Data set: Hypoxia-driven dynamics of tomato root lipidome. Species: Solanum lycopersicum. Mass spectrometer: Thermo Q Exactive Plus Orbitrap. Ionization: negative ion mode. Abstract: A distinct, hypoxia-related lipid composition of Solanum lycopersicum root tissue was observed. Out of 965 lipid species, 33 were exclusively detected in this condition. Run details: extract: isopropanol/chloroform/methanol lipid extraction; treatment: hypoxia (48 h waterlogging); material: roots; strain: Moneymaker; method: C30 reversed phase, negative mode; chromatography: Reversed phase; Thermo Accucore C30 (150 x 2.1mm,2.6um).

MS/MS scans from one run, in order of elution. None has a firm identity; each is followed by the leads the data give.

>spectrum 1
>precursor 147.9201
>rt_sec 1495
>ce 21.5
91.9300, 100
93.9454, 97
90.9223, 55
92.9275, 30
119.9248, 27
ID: Likely inorganic or metal-containing ion.

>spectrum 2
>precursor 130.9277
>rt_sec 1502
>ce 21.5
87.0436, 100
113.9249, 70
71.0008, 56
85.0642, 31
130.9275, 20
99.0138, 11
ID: Likely inorganic or metal-containing ion. This scan alone may not settle the call. The spectrum may be mixed.

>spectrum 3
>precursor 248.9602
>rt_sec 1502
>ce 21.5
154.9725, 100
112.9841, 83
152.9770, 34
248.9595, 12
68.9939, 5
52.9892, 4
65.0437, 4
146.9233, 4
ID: Likely inorganic or metal-containing ion.

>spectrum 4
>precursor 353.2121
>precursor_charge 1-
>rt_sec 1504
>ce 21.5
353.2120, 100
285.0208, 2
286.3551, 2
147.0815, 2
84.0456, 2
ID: Tentative composition C23H29O3-. This scan alone may not settle the call.

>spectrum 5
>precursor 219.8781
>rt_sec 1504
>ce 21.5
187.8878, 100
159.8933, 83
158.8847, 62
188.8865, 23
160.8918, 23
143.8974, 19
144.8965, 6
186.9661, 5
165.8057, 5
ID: Likely inorganic or metal-containing ion.

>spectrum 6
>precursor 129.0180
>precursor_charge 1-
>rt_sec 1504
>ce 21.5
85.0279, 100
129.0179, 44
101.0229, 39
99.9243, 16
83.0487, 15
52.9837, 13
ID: Likely inorganic or metal-containing ion. This scan alone may not settle the call. The spectrum may be mixed.

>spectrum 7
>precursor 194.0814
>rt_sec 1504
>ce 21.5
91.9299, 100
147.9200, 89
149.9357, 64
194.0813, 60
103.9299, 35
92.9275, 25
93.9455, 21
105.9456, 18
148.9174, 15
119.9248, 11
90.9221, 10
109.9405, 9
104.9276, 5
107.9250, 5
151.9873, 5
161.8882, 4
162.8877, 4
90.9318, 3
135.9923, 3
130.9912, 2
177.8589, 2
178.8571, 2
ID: Likely inorganic or metal-containing ion. The spectrum may be mixed.

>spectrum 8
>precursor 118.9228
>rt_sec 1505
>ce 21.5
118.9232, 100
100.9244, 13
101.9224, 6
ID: Likely inorganic or metal-containing ion. This scan alone may not settle the call. The spectrum may be mixed.

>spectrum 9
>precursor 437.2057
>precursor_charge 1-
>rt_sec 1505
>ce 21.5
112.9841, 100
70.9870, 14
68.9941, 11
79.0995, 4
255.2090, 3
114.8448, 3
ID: Tentative composition C23H30N2NaO5-. This ion alone may not settle the call.

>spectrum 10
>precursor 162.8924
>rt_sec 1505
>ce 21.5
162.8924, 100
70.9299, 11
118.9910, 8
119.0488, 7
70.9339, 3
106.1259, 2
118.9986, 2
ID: Likely inorganic or metal-containing ion. This scan alone may not settle the call. The spectrum may be mixed.

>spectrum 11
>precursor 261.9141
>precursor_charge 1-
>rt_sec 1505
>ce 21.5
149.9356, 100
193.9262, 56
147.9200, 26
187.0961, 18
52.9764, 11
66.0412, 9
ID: Likely inorganic or metal-containing ion.

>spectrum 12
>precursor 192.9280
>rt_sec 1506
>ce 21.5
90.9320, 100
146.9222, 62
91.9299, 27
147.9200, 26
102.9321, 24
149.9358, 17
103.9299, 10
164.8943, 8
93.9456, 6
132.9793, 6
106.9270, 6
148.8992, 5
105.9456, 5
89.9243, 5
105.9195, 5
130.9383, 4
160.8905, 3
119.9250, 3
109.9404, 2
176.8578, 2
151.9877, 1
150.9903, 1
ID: Likely inorganic or metal-containing ion.

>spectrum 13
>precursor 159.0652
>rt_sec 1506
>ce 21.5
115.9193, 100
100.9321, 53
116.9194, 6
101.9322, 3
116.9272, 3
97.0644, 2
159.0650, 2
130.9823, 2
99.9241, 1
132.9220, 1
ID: Likely inorganic or metal-containing ion. The spectrum may be mixed.

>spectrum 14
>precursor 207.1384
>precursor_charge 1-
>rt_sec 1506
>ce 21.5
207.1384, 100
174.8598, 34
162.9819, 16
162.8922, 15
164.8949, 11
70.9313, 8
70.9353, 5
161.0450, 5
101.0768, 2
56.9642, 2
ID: Likely inorganic or metal-containing ion. The spectrum may be mixed.

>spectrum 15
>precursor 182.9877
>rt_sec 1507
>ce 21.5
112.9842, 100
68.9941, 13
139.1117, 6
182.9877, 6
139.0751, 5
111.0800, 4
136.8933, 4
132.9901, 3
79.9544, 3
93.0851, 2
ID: Likely inorganic or metal-containing ion. This scan alone may not settle the call. The spectrum may be mixed.
